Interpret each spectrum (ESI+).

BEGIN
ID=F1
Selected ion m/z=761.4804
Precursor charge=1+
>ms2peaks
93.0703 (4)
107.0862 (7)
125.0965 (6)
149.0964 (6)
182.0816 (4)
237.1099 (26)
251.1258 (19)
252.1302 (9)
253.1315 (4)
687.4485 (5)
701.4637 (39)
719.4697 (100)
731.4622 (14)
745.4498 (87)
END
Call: C41H70NaO11+; most likely C41H70O11 as [M+Na]+. No structure assigned. A better scan would help confirm this. (p = 0.89). Elutes at 892 s.
Annotated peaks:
  93.0703 = C7H9+
  107.0862 = C8H11+
  125.0965 = C8H13O+
  149.0964 = C10H13O+
  237.1099 = C11H18NaO4+
  251.1258 = C12H20NaO4+
  687.4485 = C40H63O9+ (loss of CH7NaO2)
  719.4697 = C39H68NaO10+ (loss of C2H2O)
  745.4498 = C40H66NaO11+ (loss of CH4)
Chance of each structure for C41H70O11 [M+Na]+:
  COC1CC(CC2CCC(C)C(C(C)C(=O)O)O2)OC2(OC(C)(C3CCC(C)(C4OC(C5OC(CO)(OC)C(C)CC5C)CC4C)O3)CC2C)C1C, p=0.07
  COC1CC(CC2CCC(C)C(C(C)C(=O)O)O2)OC2(OC(C)(C3CCC(C)(C4OC(C5OC(OC)(OC)C(C)CC5C)CC4C)O3)CC2C)C1C (in silico), p=0.03
  not listed, p=0.90

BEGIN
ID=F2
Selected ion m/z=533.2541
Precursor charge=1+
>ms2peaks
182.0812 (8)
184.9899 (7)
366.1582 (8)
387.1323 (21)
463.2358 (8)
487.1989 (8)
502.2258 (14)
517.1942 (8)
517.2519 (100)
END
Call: Best ion formula, uncertain: C33H33N4O3+. A better scan would help confirm this. Much of the strong signal is not assigned to this ion. Elutes at 894 s.

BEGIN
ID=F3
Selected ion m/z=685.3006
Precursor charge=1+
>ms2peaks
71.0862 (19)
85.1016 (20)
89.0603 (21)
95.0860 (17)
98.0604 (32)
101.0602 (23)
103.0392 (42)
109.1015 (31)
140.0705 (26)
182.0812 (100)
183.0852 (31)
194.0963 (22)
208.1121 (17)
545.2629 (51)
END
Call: By mass alone: 140.0705 C7H10NO2+, 109.1015 C8H13+, 103.0392 C4H7O3+, 101.0602 C5H9O2+, 98.0604 C5H8NO+, 95.0860 C7H11+, 89.0603 C4H9O2+, 85.1016 C6H13+, 71.0862 C5H11+. Elutes at 896 s.

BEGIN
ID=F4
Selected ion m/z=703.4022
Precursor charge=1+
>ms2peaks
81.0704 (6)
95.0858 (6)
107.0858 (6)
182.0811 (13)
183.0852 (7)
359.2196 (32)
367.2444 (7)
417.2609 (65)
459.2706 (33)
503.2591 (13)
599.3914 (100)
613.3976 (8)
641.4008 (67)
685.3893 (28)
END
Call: By mass alone: 107.0858 C8H11+, 95.0858 C7H11+, 81.0704 C6H9+. Elutes at 897 s.

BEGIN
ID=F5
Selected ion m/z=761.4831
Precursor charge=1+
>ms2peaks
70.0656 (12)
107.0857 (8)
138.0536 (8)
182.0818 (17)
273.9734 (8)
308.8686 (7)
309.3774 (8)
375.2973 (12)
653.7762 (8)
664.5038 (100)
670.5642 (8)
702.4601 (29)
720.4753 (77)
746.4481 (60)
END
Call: By mass alone: 107.0857 C8H11+, 70.0656 C4H8N+. Elutes at 897 s.

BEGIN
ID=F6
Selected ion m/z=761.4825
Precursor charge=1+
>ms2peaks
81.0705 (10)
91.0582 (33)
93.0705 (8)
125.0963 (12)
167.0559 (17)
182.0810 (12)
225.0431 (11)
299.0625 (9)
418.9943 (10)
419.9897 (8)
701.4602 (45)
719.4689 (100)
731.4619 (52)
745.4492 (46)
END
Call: Composition C41H70NaO11+; not identified further. A better scan would help confirm this. Elutes at 903 s.

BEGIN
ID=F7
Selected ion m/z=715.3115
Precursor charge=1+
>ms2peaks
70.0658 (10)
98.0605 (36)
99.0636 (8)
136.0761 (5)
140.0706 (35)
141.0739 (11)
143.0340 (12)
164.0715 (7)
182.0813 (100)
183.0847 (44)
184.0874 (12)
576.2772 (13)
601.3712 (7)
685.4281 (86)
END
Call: By mass alone: 143.0340 C6H7O4+, 140.0706 C7H10NO2+, 136.0761 C8H10NO+, 98.0605 C5H8NO+, 70.0658 C4H8N+. Elutes at 903 s.

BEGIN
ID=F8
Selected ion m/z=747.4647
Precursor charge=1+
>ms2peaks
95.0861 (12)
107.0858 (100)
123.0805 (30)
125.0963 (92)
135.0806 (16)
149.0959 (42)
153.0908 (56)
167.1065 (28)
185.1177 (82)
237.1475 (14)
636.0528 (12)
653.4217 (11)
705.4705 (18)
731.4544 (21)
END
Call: [M+Na]+ of C40H68O11; a weak lead is Nigericin, COC1CC(CC2CCC(C)C(C(C)C(=O)O)O2)OC2(OC(C)(C3CCC(C)(C4OC(C5OC(O)(CO)C(C)CC5C)CC4C)O3)CC2C)C1C or something close to it. A better scan would help confirm this. (p = 0.58). Elutes at 909 s.
Annotated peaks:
  95.0861 = C7H11+
  107.0858 = C8H11+
  123.0805 = C8H11O+
  125.0963 = C8H13O+
  135.0806 = C9H11O+
  149.0959 = C10H13O+
  153.0908 = C9H13O2+
  167.1065 = C10H15O2+
  185.1177 = C10H17O3+
  237.1475 = C12H22NaO3+
Chance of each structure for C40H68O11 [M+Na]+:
  Nigericin, COC1CC(CC2CCC(C)C(C(C)C(=O)O)O2)OC2(OC(C)(C3CCC(C)(C4OC(C5OC(O)(CO)C(C)CC5C)CC4C)O3)CC2C)C1C, p=0.42
  Abierixin, COC1CC(CC(O)CCC(C)C=C(C)C(=O)O)OC2(OC(C)(C3CCC(C)(C4OC(C5OC(O)(CO)C(C)CC5C)CC4C)O3)CC2C)C1C, p=0.05
  COC1CC(CC(O)CCC(C)=CC(C)C(=O)O)OC2(OC(C)(C3CCC(C)(C4OC(C5OC(O)(CO)C(C)CC5C)CC4C)O3)CC2C)C1C, p=0.05
  not listed, p=0.48

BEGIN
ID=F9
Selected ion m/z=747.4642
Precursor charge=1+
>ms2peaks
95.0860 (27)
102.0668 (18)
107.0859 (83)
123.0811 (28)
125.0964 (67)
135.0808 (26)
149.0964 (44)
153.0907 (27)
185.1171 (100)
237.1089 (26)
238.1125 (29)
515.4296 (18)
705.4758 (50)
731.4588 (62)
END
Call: [M+Na]+ of C40H68O11; a weak lead is Nigericin, COC1CC(CC2CCC(C)C(C(C)C(=O)O)O2)OC2(OC(C)(C3CCC(C)(C4OC(C5OC(O)(CO)C(C)CC5C)CC4C)O3)CC2C)C1C or something close to it. A better scan would help confirm this. (p = 0.53). Elutes at 910 s.
Annotated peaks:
  95.0860 = C7H11+
  107.0859 = C8H11+
  123.0811 = C8H11O+
  125.0964 = C8H13O+
  135.0808 = C9H11O+
  149.0964 = C10H13O+
  153.0907 = C9H13O2+
  185.1171 = C10H17O3+
  515.4296 = C30H59O6+
Chance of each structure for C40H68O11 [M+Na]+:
  Nigericin, COC1CC(CC2CCC(C)C(C(C)C(=O)O)O2)OC2(OC(C)(C3CCC(C)(C4OC(C5OC(O)(CO)C(C)CC5C)CC4C)O3)CC2C)C1C, p=0.37
  Abierixin, COC1CC(CC(O)CCC(C)C=C(C)C(=O)O)OC2(OC(C)(C3CCC(C)(C4OC(C5OC(O)(CO)C(C)CC5C)CC4C)O3)CC2C)C1C, p=0.05
  COC1CC(CC(O)CCC(C)=CC(C)C(=O)O)OC2(OC(C)(C3CCC(C)(C4OC(C5OC(O)(CO)C(C)CC5C)CC4C)O3)CC2C)C1C, p=0.04
  not listed, p=0.54

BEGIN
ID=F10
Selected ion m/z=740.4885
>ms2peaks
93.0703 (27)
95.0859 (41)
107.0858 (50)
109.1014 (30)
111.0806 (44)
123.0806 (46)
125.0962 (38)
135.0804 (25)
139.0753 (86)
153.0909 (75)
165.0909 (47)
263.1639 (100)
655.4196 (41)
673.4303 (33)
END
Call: By mass alone: 135.0804 C9H11O+, 125.0962 C8H13O+, 123.0806 C8H11O+, 111.0806 C7H11O+, 109.1014 C8H13+, 107.0858 C8H11+, 95.0859 C7H11+, 93.0703 C7H9+. Tentative formulas, best first: C47H66NO6+ 0.46; C40H71NO9P+ 0.17. Elutes at 915 s.

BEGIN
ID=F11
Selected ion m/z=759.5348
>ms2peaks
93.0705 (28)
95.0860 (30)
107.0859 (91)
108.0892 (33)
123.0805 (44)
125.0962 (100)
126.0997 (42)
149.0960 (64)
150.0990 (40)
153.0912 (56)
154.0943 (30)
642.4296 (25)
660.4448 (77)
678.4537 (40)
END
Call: Best ion formula, uncertain: C40H75N2O11+. This ion alone may not settle the call. (p = 0.65). Elutes at 917 s.
Annotated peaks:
  93.0705 = C7H9+
  95.0860 = C7H11+
  107.0859 = C8H11+
  123.0805 = C8H11O+
  125.0962 = C8H13O+
  149.0960 = C10H13O+
  153.0912 = C9H13O2+
  660.4448 = C35H64O11+•

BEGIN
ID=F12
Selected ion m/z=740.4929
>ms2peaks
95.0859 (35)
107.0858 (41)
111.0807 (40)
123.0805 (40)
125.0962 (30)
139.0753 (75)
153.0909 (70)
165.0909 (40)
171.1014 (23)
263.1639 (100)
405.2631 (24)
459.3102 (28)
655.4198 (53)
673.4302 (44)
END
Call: C40H70NO11+; most likely C40H66O11 as [M+NH4]+. No structure assigned. (p = 0.89). Elutes at 919 s.
Annotated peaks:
  95.0859 = C7H11+
  107.0858 = C8H11+
  111.0807 = C7H11O+
  123.0805 = C8H11O+
  125.0962 = C8H13O+
  139.0753 = C8H11O2+
  153.0909 = C9H13O2+
  165.0909 = C10H13O2+
  171.1014 = C9H15O3+
  263.1639 = C16H23O3+
  405.2631 = C24H37O5+
  459.3102 = C28H43O5+
  655.4198 = C39H59O8+ (loss of CH11NO3)
  673.4302 = C39H61O9+ (loss of CH9NO2)

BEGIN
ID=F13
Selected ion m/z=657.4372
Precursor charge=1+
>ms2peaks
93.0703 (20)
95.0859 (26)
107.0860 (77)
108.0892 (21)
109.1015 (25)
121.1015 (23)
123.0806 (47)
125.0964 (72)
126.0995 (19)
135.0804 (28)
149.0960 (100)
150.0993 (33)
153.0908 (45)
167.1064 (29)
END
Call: [M+H]+ of C39H60O8; a weak lead is C=CC=CCCC1OC2CCC3(C)OC4C(O)CC5(C)OC(CCC=C(C)C(C)=CC=O)C(C)CC5OC4CC3OC2CCC1(C)O or something close to it. (p = 0.51). Elutes at 919 s.
Annotated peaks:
  93.0703 = C7H9+
  95.0859 = C7H11+
  107.0860 = C8H11+
  109.1015 = C8H13+
  121.1015 = C9H13+
  123.0806 = C8H11O+
  125.0964 = C8H13O+
  135.0804 = C9H11O+
  149.0960 = C10H13O+
  153.0908 = C9H13O2+
  167.1064 = C10H15O2+
Chance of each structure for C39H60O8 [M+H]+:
  C=CC=CCCC1OC2CCC3(C)OC4C(O)CC5(C)OC(CCC=C(C)C(C)=CC=O)C(C)CC5OC4CC3OC2CCC1(C)O, p=0.15
  C=CC=CCCC1CC(C)(O)CC2OC3CC4OC5CC(C)C(CCC=C(C)C(C)=CC=O)OC5(C)CC(O)C4OC3(C)CCC2O1, p=0.10
  not listed, p=0.75

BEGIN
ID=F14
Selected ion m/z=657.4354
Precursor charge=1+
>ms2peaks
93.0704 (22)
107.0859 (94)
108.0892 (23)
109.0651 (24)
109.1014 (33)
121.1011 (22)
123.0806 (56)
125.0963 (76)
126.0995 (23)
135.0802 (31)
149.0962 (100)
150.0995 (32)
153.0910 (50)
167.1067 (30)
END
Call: [M+H]+ of C39H60O8; a weak lead is C=CC=CCCC1OC2CCC3(C)OC4C(O)CC5(C)OC(CCC=C(C)C(C)=CC=O)C(C)CC5OC4CC3OC2CCC1(C)O or something close to it. (p = 0.51). Elutes at 920 s.
Annotated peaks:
  93.0704 = C7H9+
  107.0859 = C8H11+
  109.0651 = C7H9O+
  109.1014 = C8H13+
  121.1011 = C9H13+
  123.0806 = C8H11O+
  125.0963 = C8H13O+
  135.0802 = C9H11O+
  149.0962 = C10H13O+
  153.0910 = C9H13O2+
  167.1067 = C10H15O2+
Chance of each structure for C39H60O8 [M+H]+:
  C=CC=CCCC1OC2CCC3(C)OC4C(O)CC5(C)OC(CCC=C(C)C(C)=CC=O)C(C)CC5OC4CC3OC2CCC1(C)O, p=0.15
  C=CC=CCCC1CC(C)(O)CC2OC3CC4OC5CC(C)C(CCC=C(C)C(C)=CC=O)OC5(C)CC(O)C4OC3(C)CCC2O1, p=0.10
  not listed, p=0.75

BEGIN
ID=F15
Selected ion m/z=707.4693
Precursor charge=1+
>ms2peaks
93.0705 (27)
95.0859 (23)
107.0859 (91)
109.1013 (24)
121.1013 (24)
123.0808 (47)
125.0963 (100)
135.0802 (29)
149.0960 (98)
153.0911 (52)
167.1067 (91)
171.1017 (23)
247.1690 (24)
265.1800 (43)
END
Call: Composition C40H67O10+; not identified further. (p = 0.93). Elutes at 920 s.
Annotated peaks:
  93.0705 = C7H9+
  95.0859 = C7H11+
  107.0859 = C8H11+
  109.1013 = C8H13+
  121.1013 = C9H13+
  123.0808 = C8H11O+
  125.0963 = C8H13O+
  135.0802 = C9H11O+
  149.0960 = C10H13O+
  153.0911 = C9H13O2+
  167.1067 = C10H15O2+
  171.1017 = C9H15O3+
  247.1690 = C16H23O2+
  265.1800 = C16H25O3+
Chance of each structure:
  Nigericin, COC1CC(CC2CCC(C)C(C(C)C(=O)O)O2)OC2(OC(C)(C3CCC(C)(C4OC(C5OC(O)(CO)C(C)CC5C)CC4C)O3)CC2C)C1C as [M+H-H2O]+, p=0.30
  COC1CC(CC2CCC(C)C(C(C)C(=O)O)O2)OC2(OC(C)(C3CCC(C)(C4OC(C5OC(C=O)C(C)CC5C)CC4C)O3)CC2C)C1C as [M+H]+, p=0.14
  Abierixin, COC1CC(CC(O)CCC(C)C=C(C)C(=O)O)OC2(OC(C)(C3CCC(C)(C4OC(C5OC(O)(CO)C(C)CC5C)CC4C)O3)CC2C)C1C as [M+H-H2O]+, p=0.05
  not listed, p=0.51

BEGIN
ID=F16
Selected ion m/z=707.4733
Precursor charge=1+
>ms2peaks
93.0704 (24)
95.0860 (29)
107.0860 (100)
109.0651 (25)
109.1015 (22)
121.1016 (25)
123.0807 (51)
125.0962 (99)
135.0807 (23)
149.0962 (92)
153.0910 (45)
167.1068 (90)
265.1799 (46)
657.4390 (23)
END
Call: Composition C40H67O10+; not identified further. (p = 0.93). Elutes at 921 s.
Annotated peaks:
  93.0704 = C7H9+
  95.0860 = C7H11+
  107.0860 = C8H11+
  109.0651 = C7H9O+
  109.1015 = C8H13+
  121.1016 = C9H13+
  123.0807 = C8H11O+
  125.0962 = C8H13O+
  135.0807 = C9H11O+
  149.0962 = C10H13O+
  153.0910 = C9H13O2+
  167.1068 = C10H15O2+
  265.1799 = C16H25O3+
  657.4390 = C39H61O8+ (loss of CH6O2)
Chance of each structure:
  Nigericin, COC1CC(CC2CCC(C)C(C(C)C(=O)O)O2)OC2(OC(C)(C3CCC(C)(C4OC(C5OC(O)(CO)C(C)CC5C)CC4C)O3)CC2C)C1C as [M+H-H2O]+, p=0.30
  COC1CC(CC2CCC(C)C(C(C)C(=O)O)O2)OC2(OC(C)(C3CCC(C)(C4OC(C5OC(C=O)C(C)CC5C)CC4C)O3)CC2C)C1C as [M+H]+, p=0.14
  Abierixin, COC1CC(CC(O)CCC(C)C=C(C)C(=O)O)OC2(OC(C)(C3CCC(C)(C4OC(C5OC(O)(CO)C(C)CC5C)CC4C)O3)CC2C)C1C as [M+H-H2O]+, p=0.05
  not listed, p=0.51

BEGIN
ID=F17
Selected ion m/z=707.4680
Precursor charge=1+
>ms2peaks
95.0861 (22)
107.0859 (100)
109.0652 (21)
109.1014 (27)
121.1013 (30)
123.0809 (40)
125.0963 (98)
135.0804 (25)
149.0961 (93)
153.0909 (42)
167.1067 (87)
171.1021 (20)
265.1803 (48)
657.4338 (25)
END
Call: By mass alone: 171.1021 C9H15O3+, 149.0961 C10H13O+, 135.0804 C9H11O+, 125.0963 C8H13O+, 123.0809 C8H11O+, 121.1013 C9H13+, 109.1014 C8H13+, 109.0652 C7H9O+, 107.0859 C8H11+, 95.0861 C7H11+. Tentative formulas, best first: C47H63O5+ 0.22; C35H67N2O12+ 0.13. Elutes at 922 s.

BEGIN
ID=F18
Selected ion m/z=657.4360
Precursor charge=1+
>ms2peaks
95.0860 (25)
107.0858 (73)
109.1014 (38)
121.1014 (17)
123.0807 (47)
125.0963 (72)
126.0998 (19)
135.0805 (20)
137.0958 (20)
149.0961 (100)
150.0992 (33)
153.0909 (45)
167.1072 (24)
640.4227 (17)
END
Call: [M+H]+ of C39H60O8; a weak lead is C=CC=CCCC1OC2CCC3(C)OC4C(O)CC5(C)OC(CCC=C(C)C(C)=CC=O)C(C)CC5OC4CC3OC2CCC1(C)O or something close to it. (p = 0.51). Elutes at 923 s.
Annotated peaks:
  95.0860 = C7H11+
  107.0858 = C8H11+
  109.1014 = C8H13+
  121.1014 = C9H13+
  123.0807 = C8H11O+
  125.0963 = C8H13O+
  135.0805 = C9H11O+
  137.0958 = C9H13O+
  149.0961 = C10H13O+
  153.0909 = C9H13O2+
  167.1072 = C10H15O2+
Chance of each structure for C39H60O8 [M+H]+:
  C=CC=CCCC1OC2CCC3(C)OC4C(O)CC5(C)OC(CCC=C(C)C(C)=CC=O)C(C)CC5OC4CC3OC2CCC1(C)O, p=0.15
  C=CC=CCCC1CC(C)(O)CC2OC3CC4OC5CC(C)C(CCC=C(C)C(C)=CC=O)OC5(C)CC(O)C4OC3(C)CCC2O1, p=0.10
  not listed, p=0.75

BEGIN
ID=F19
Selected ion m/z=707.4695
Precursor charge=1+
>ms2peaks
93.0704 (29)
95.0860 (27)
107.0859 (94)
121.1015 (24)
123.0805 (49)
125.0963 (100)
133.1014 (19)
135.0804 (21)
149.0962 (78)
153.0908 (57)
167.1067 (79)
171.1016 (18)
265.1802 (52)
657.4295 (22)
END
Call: Composition C40H67O10+; not identified further. (p = 0.93). Elutes at 924 s.
Annotated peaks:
  93.0704 = C7H9+
  95.0860 = C7H11+
  107.0859 = C8H11+
  121.1015 = C9H13+
  123.0805 = C8H11O+
  125.0963 = C8H13O+
  133.1014 = C10H13+
  135.0804 = C9H11O+
  149.0962 = C10H13O+
  153.0908 = C9H13O2+
  167.1067 = C10H15O2+
  171.1016 = C9H15O3+
  265.1802 = C16H25O3+
Chance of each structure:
  Nigericin, COC1CC(CC2CCC(C)C(C(C)C(=O)O)O2)OC2(OC(C)(C3CCC(C)(C4OC(C5OC(O)(CO)C(C)CC5C)CC4C)O3)CC2C)C1C as [M+H-H2O]+, p=0.30
  COC1CC(CC2CCC(C)C(C(C)C(=O)O)O2)OC2(OC(C)(C3CCC(C)(C4OC(C5OC(C=O)C(C)CC5C)CC4C)O3)CC2C)C1C as [M+H]+, p=0.14
  Abierixin, COC1CC(CC(O)CCC(C)C=C(C)C(=O)O)OC2(OC(C)(C3CCC(C)(C4OC(C5OC(O)(CO)C(C)CC5C)CC4C)O3)CC2C)C1C as [M+H-H2O]+, p=0.05
  not listed, p=0.51

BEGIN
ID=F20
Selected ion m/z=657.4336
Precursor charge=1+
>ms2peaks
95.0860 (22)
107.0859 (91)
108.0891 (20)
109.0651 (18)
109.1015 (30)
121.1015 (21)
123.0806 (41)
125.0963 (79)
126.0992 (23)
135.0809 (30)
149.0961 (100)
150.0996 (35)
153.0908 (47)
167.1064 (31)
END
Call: [M+H]+ of C39H60O8; a weak lead is C=CC=CCCC1OC2CCC3(C)OC4C(O)CC5(C)OC(CCC=C(C)C(C)=CC=O)C(C)CC5OC4CC3OC2CCC1(C)O or something close to it. (p = 0.51). Elutes at 924 s.
Annotated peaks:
  95.0860 = C7H11+
  107.0859 = C8H11+
  109.0651 = C7H9O+
  109.1015 = C8H13+
  121.1015 = C9H13+
  123.0806 = C8H11O+
  125.0963 = C8H13O+
  135.0809 = C9H11O+
  149.0961 = C10H13O+
  153.0908 = C9H13O2+
  167.1064 = C10H15O2+
Chance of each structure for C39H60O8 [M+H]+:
  C=CC=CCCC1OC2CCC3(C)OC4C(O)CC5(C)OC(CCC=C(C)C(C)=CC=O)C(C)CC5OC4CC3OC2CCC1(C)O, p=0.15
  C=CC=CCCC1CC(C)(O)CC2OC3CC4OC5CC(C)C(CCC=C(C)C(C)=CC=O)OC5(C)CC(O)C4OC3(C)CCC2O1, p=0.10
  not listed, p=0.75

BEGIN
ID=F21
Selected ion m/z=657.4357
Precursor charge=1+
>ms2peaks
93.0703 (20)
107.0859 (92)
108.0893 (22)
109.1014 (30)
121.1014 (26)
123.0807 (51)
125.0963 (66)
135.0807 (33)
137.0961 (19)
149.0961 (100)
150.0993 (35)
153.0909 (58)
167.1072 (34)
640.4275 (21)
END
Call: [M+H]+ of C39H60O8; a weak lead is C=CC=CCCC1OC2CCC3(C)OC4C(O)CC5(C)OC(CCC=C(C)C(C)=CC=O)C(C)CC5OC4CC3OC2CCC1(C)O or something close to it. (p = 0.51). Elutes at 925 s.
Annotated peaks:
  93.0703 = C7H9+
  107.0859 = C8H11+
  109.1014 = C8H13+
  121.1014 = C9H13+
  123.0807 = C8H11O+
  125.0963 = C8H13O+
  135.0807 = C9H11O+
  137.0961 = C9H13O+
  149.0961 = C10H13O+
  153.0909 = C9H13O2+
  167.1072 = C10H15O2+
Chance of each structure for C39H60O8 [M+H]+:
  C=CC=CCCC1OC2CCC3(C)OC4C(O)CC5(C)OC(CCC=C(C)C(C)=CC=O)C(C)CC5OC4CC3OC2CCC1(C)O, p=0.15
  C=CC=CCCC1CC(C)(O)CC2OC3CC4OC5CC(C)C(CCC=C(C)C(C)=CC=O)OC5(C)CC(O)C4OC3(C)CCC2O1, p=0.10
  not listed, p=0.75

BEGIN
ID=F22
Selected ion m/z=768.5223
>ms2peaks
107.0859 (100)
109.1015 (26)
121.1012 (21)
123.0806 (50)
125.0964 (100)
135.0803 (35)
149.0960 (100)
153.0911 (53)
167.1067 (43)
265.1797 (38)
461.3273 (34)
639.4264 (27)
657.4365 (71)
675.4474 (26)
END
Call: By mass alone: 149.0960 C10H13O+, 135.0803 C9H11O+, 125.0964 C8H13O+, 123.0806 C8H11O+, 121.1012 C9H13+, 109.1015 C8H13+, 107.0859 C8H11+. Elutes at 926 s.

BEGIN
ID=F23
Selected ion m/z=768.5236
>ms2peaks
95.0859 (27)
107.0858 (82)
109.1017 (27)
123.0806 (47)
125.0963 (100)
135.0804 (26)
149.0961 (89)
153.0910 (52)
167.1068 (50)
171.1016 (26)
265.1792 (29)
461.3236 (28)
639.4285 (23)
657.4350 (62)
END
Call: By mass alone: 171.1016 C9H15O3+, 149.0961 C10H13O+, 135.0804 C9H11O+, 125.0963 C8H13O+, 123.0806 C8H11O+, 109.1017 C8H13+, 107.0858 C8H11+, 95.0859 C7H11+. Elutes at 926 s.

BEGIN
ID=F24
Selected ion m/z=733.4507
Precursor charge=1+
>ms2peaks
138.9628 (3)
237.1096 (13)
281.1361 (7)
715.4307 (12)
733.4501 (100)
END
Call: Best ion formula, uncertain: C39H66NaO11+. (p = 0.58). Elutes at 926 s.
Annotated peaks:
  237.1096 = C11H18NaO4+
  281.1361 = C13H22NaO5+
  733.4501 = precursor
Chance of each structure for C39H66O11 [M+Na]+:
  CC(=CC(C)CCC(O)CC1CC(O)C(C)C2(O1)OC(C)(C1CCC(C)(C3OC(C4OC(O)(CO)C(C)CC4C)CC3C)O1)CC2C)C(=O)O (in silico), p=0.10
  O-Demethylabierixin, CC(=CC(C)C(=O)O)CCC(O)CC1CC(O)C(C)C2(O1)OC(C)(C1CCC(C)(C3OC(C4OC(O)(CO)C(C)CC4C)CC3C)O1)CC2C, p=0.07
  not listed, p=0.83

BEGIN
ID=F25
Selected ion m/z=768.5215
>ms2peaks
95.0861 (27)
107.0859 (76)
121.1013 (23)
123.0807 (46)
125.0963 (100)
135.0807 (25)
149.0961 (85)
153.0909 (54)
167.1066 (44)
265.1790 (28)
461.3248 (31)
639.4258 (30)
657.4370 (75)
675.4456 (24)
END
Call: By mass alone: 149.0961 C10H13O+, 135.0807 C9H11O+, 125.0963 C8H13O+, 123.0807 C8H11O+, 121.1013 C9H13+, 107.0859 C8H11+, 95.0861 C7H11+. Elutes at 927 s.

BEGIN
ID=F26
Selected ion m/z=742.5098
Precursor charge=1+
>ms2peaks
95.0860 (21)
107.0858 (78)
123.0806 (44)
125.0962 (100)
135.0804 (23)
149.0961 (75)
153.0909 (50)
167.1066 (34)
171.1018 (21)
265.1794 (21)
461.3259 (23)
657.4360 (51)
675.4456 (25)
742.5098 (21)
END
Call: Tentatively Nigericin, COC1CC(CC2CCC(C)C(C(C)C(=O)O)O2)OC2(OC(C)(C3CCC(C)(C4OC(C5OC(O)(CO)C(C)CC5C)CC4C)O3)CC2C)C1C (C40H68O11, [M+NH4]+). (p = 0.53). Elutes at 937 s.
Annotated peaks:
  95.0860 = C7H11+
  107.0858 = C8H11+
  123.0806 = C8H11O+
  125.0962 = C8H13O+
  135.0804 = C9H11O+
  149.0961 = C10H13O+
  153.0909 = C9H13O2+
  167.1066 = C10H15O2+
  171.1018 = C9H15O3+
  265.1794 = C16H25O3+
  461.3259 = C28H45O5+
  657.4360 = C39H61O8+ (loss of CH11NO3)
  675.4456 = C39H63O9+ (loss of CH9NO2)
  742.5098 = precursor
Chance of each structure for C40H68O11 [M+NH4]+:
  Nigericin, COC1CC(CC2CCC(C)C(C(C)C(=O)O)O2)OC2(OC(C)(C3CCC(C)(C4OC(C5OC(O)(CO)C(C)CC5C)CC4C)O3)CC2C)C1C, p=0.53
  Abierixin, COC1CC(CC(O)CCC(C)C=C(C)C(=O)O)OC2(OC(C)(C3CCC(C)(C4OC(C5OC(O)(CO)C(C)CC5C)CC4C)O3)CC2C)C1C, p=0.12
  CC1CC(C)C(O)(CO)OC1C1CC(C)C(C2(C)CCC(C3(C)CC(C)C4(OC(CC5CCC(C)C(C(C)C(=O)O)O5)CC(CO)C4C)O3)O2)O1, p=0.04
  not listed, p=0.31

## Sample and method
Source: Streptomyces scabies
MS platform: Q Exactive
Study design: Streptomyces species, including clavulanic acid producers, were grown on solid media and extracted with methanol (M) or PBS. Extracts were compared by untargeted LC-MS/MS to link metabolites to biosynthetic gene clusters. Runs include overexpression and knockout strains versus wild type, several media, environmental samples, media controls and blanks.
Sample: medium: MYM; genotype: knockout; extract: methanol
Dataset: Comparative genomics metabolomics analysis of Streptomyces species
